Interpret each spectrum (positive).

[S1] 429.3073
- LARGE (> 30 %): 86.0970 [C5H12N+]
- MEDIUM (10–30 %): 231.1707 [C11H23N2O3+] 229.1548 [C11H21N2O3+] 227.1754 [C12H23N2O2+] 203.1391 [C9H19N2O3+] 199.1807 [C11H23N2O+] 199.1443 [C10H19N2O2+] 171.1491 [C9H19N2O+] 159.1125 [C7H15N2O2+] 116.0709 [C5H10NO2+]
C21H41N4O5+; most likely C21H40N4O5 as [M+H]+. No structure assigned. Retention time: 4.6 min.

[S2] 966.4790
- LARGE (> 30 %): 260.0875 [C9H14N3O6+] 86.0970 [C5H12N+]
- MEDIUM (10–30 %): 472.2404 359.1562 331.1618 272.1247 [C11H18N3O5+] 253.1179 [C12H17N2O4+] 243.1341 [C11H19N2O4+] 136.0759 [C8H10NO+] 129.1022 [C6H13N2O+]
Tentative composition C43H68N9O16+. Retention time: 4.6 min.

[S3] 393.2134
- LARGE (> 30 %): 200.1394 [C9H18N3O2+] 120.0810 [C8H10N+] 86.0970 [C5H12N+]
- MEDIUM (10–30 %): 228.1345 [C10H18N3O3+] 223.1078 [C11H15N2O3+] 183.1131 [C9H15N2O2+] 166.0863 [C9H12NO2+] 155.1178 [C8H15N2O+] 143.1181 [C7H15N2O+]
- SMALL (≤ 10 %): 129.1024 [C6H13N2O+]
Tentatively Asn-Ile-Phe, CCC(C)C(NC(=O)C(N)CC(N)=O)C(=O)NC(Cc1ccccc1)C(=O)O or a related isomer (C19H28N4O5, [M+H]+). Retention time: 4.6 min.
Possible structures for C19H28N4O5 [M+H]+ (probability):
9% Asn-Ile-Phe, CCC(C)C(NC(=O)C(N)CC(N)=O)C(=O)NC(Cc1ccccc1)C(=O)O
8% Asn-Leu-Phe, CC(C)CC(NC(=O)C(N)CC(N)=O)C(=O)NC(Cc1ccccc1)C(=O)O
83% none of these

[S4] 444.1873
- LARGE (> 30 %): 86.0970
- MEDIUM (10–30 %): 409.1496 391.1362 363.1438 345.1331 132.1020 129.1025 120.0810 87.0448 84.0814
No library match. Candidate ion formulas, none certain: C21H26N5O6+, score 0.20. Neutral losses: C12H20O10 to 120.0810. Fragments with one fitting formula: 132.1020 C6H14NO2+, 129.1025 C6H13N2O+, 120.0810 C8H10N+, 86.0970 C5H12N+, 84.0814 C5H10N+. Retention time: 4.6 min.

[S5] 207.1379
- LARGE (> 30 %): 207.1378 [C13H19O2+ precursor]
- MEDIUM (10–30 %): 189.1274 [C13H17O+ loss of H2O] 171.1168 [C13H15+ loss of 2 H2O] 163.1118 [C11H15O+ loss of C2H4O] 161.0961 [C11H13O+ loss of C2H6O] 147.0806 [C10H11O+ loss of C3H8O] 147.0441 119.0858 [C9H11+ loss of C4H8O2] 105.0703 [C8H9+]
- SMALL (≤ 10 %): 143.0855 [C11H11+ loss of C2H8O2]
Ion formula C13H19O2+; adduct and structure open. Retention time: 4.7 min.

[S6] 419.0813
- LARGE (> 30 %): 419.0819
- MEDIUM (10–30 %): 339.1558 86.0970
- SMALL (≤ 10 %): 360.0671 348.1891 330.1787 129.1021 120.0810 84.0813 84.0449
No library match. Formula: undetermined. Fragments with one fitting formula: 129.1021 C6H13N2O+, 120.0810 C8H10N+, 86.0970 C5H12N+, 84.0813 C5H10N+, 84.0449 C4H6NO+. Retention time: 4.8 min.

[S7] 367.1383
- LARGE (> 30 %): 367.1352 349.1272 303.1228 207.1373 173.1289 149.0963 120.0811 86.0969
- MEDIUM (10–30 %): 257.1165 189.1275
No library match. Formula: undetermined. Neutral losses: CH2O2 + H2O to 303.1228. Fragments with one fitting formula: 173.1289 C8H17N2O2+, 149.0963 C10H13O+, 120.0811 C8H10N+, 86.0969 C5H12N+. Retention time: 4.9 min.

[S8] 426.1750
- LARGE (> 30 %): 120.0810
- MEDIUM (10–30 %): 391.1359 253.1189 86.0970
- SMALL (≤ 10 %): 409.1481 391.1776 373.1259 363.1430 [C19H23O7+ loss of CH5NO2] 345.1333 [C19H21O6+ loss of CH7NO3] 104.0534
Tentative composition C20H28NO9+. Retention time: 4.9 min.

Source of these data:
Source given for the study: environmental samples
Acquired on: Q Exactive
Method: IODA acquisition, positive mode
Material: seawater dissolved organic matter
Dataset: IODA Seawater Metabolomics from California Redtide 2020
Tags: DOM, Redtide, California, IODA, DDA, LC-MS/MS
Accession: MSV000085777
